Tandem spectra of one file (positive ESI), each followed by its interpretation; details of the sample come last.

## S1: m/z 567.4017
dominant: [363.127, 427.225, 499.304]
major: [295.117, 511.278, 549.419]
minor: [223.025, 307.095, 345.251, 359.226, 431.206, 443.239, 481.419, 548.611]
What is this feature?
Tentative composition C36H55O5+. A better scan would help confirm this. Some main peaks are unassigned, so the spectrum may be mixed. Retention 776 s.

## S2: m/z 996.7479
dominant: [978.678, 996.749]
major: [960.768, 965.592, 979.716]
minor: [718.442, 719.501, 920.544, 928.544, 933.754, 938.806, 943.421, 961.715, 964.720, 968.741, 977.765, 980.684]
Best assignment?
Neutral losses: CH4O to 964.720, H2O + NH3 to 961.715. Retention 776 s.

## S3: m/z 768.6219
dominant: [184.073 [C5H15NO4P+], 380.315 [C23H42NO3+]]
major: [95.085 [C7H11+], 107.086 [C8H11+], 109.101 [C8H13+], 116.070 [C5H10NO2+], 121.100 [C9H13+], 123.117 [C9H15+], 132.102 [C6H14NO2+], 133.101 [C10H13+], 220.132 [C13H18NO2+], 262.254, 381.318, 437.270, 530.362, 694.308, 732.540, 750.680]
minor: [116.961 [C2NO3P+•], 135.117 [C10H15+], 164.169, 187.147 [C14H19+], 193.155, 198.154, 223.982, 241.822, 306.111, 343.767, 396.920, 474.374, 531.851, 597.118]
Which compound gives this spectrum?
Tentatively the lipid PE O-40:2 (C45H88NO7P, [M+H-H2O]+). (p = 0.58). Retention 776 s.

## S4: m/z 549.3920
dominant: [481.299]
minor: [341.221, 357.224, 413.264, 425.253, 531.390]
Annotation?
Tentative composition C36H53O4+. A better scan would help confirm this. Some main peaks are unassigned, so the spectrum may be mixed. Retention 782 s.

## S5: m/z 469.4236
dominant: [469.424 [precursor]]
major: [377.376 [C26H49O+ (loss of C3H8O3)]]
minor: [95.085 [C7H11+], 97.101 [C7H13+], 109.101 [C8H13+], 111.116 [C8H15+], 121.101 [C9H13+], 123.116 [C9H15+], 125.095 [C8H13O+], 135.116 [C10H15+], 139.111 [C9H15O+], 149.132 [C11H17+], 153.127 [C10H17O+], 163.148 [C12H19+], 167.142 [C11H19O+], 177.163 [C13H21+], 181.158 [C12H21O+], 359.366 [C26H47+], 451.413 [C29H55O3+ (loss of H2O)]]
trace: [93.069 [C7H9+], 97.064 [C6H9O+], 107.085 [C8H11+], 111.080 [C7H11O+], 115.075 [C6H11O2+], 125.132 [C9H17+], 129.090 [C7H13O2+], 137.132 [C10H17+], 143.106 [C8H15O2+], 157.122 [C9H17O2+], 191.179 [C14H23+], 195.173 [C13H23O+], 205.195 [C15H25+], 209.189 [C14H25O+], 223.206 [C15H27O+], 233.226 [C17H29+], 237.221 [C16H29O+]]
Identity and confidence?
Tentatively the lipid MG 26:1 (C29H56O4, [M+H]+). (p = 0.61). Retention 782 s.

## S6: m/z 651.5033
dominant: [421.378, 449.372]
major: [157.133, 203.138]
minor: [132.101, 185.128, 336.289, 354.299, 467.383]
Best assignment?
Small ions: 157.133 C8H17N2O+, 132.101 C6H14NO2+. Retention 782 s.

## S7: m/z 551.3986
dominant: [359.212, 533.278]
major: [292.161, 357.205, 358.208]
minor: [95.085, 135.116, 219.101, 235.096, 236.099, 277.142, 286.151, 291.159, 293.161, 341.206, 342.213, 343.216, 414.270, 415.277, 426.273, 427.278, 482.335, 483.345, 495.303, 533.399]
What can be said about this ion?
Tentative composition C36H53O4+. What was isolated is the M+2 isotope of that ion. Retention 782 s.

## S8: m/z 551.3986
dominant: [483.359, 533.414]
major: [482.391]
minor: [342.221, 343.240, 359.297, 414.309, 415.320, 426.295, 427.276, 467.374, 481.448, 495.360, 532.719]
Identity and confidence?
Tentative composition C36H53O4+. What was isolated is the M+2 isotope of that ion. (p = 0.67). Retention 782 s.

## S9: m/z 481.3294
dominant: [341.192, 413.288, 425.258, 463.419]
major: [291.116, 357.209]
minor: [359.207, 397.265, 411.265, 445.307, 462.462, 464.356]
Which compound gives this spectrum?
Tentative composition C31H45O4+. A better scan would help confirm this. Some main peaks are unassigned, so the spectrum may be mixed. Retention 784 s.

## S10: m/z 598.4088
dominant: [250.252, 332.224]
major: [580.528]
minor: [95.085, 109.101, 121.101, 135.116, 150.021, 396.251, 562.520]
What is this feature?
Small ions: 135.116 C10H15+, 109.101 C8H13+, 95.085 C7H11+. Retention 784 s.

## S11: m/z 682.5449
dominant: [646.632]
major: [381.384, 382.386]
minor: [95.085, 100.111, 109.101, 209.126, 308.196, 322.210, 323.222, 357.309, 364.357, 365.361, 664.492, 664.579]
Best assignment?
Small ions: 109.101 C8H13+, 100.111 C6H14N+. Retention 784 s.

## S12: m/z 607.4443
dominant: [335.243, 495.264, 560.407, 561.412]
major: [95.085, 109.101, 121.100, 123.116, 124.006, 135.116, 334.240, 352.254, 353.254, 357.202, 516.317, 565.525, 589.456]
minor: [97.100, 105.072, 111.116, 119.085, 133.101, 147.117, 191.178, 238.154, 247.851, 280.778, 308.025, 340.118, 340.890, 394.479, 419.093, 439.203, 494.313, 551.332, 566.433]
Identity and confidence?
Small ions: 135.116 C10H15+, 133.101 C10H13+, 123.116 C9H15+, 121.100 C9H13+, 119.085 C9H11+, 111.116 C8H15+, 109.101 C8H13+, 97.100 C7H13+, 95.085 C7H11+. Retention 786 s.

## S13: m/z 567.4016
dominant: [239.091 [C12H15O5+], 295.153 [C16H23O5+]]
major: [223.096 [C12H15O4+], 357.205 [C22H29O4+], 375.215 [C22H31O5+]]
minor: [95.085 [C7H11+], 109.101 [C8H13+], 135.116 [C10H15+], 167.034 [C8H7O4+], 277.143 [C16H21O4+], 289.143 [C17H21O4+], 291.158 [C17H23O4+], 307.153 [C17H23O5+], 341.210 [C22H29O3+], 345.205 [C21H29O4+], 359.221 [C22H31O4+], 363.215 [C21H31O5+], 567.406 [precursor]]
Best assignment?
Tentatively Furoadhyperforin B, CCC(C)C(=O)C12C(=O)C3=C(OC(C(C)(C)O)C3)C(CC=C(C)C)(CC(CC=C(C)C)C1(C)CCC=C(C)C)C2=O or a related isomer (C36H54O5, [M+H]+). Likely class: Prenol lipids. (p = 0.52). Retention 786 s.

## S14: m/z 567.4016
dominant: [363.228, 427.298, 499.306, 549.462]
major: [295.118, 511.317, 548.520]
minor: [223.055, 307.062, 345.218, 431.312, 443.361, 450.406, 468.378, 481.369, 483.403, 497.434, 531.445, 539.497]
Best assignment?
The ion is C36H55O5+. A better scan would help confirm this. Some main peaks are unassigned, so the spectrum may be mixed. Retention 786 s.

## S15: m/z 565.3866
dominant: [373.200 [C22H29O5+], 565.387 [precursor]]
major: [109.101 [C8H13+], 135.117 [C10H15+], 289.143 [C17H21O4+], 291.159 [C17H23O4+], 293.138 [C16H21O5+], 307.153 [C17H23O5+], 339.194 [C22H27O3+], 345.205 [C21H29O4+], 355.190 [C22H27O4+], 357.205 [C22H29O4+], 361.200 [C21H29O5+], 411.252 [C26H35O4+], 423.251 [C27H35O4+], 425.269 [C27H37O4+], 429.261 [C26H37O5+], 441.263 [C27H37O5+], 479.316 [C31H43O4+ (loss of C5H10O)], 497.326 [C31H45O5+ (loss of C5H8)], 509.325 [C32H45O5+ (loss of C4H8)], 533.278, 547.377 [C36H51O4+ (loss of H2O)]]
minor: [95.085 [C7H11+], 97.101 [C7H13+], 121.101 [C9H13+], 133.101 [C10H13+], 221.081 [C12H13O4+], 235.096 [C13H15O4+], 271.204 [C19H27O+], 301.142 [C18H21O4+], 343.190 [C21H27O4+], 395.258 [C26H35O3+], 405.242 [C27H33O3+], 481.333, 493.329 [C32H45O4+ (loss of C4H8O)]]
Best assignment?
Ion C36H53O5+, likely [M+H]+ of C36H52O5; structure open. Likely class: Prenol lipids. (p = 0.72). Retention 788 s.

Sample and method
Source given for the study: soil microbial community
Acquired on: LTQ Orbitrap Velos Pro
Method: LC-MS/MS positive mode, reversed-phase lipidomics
Material: arid grassland soil
Time: 10 min after wet-up
Treatment: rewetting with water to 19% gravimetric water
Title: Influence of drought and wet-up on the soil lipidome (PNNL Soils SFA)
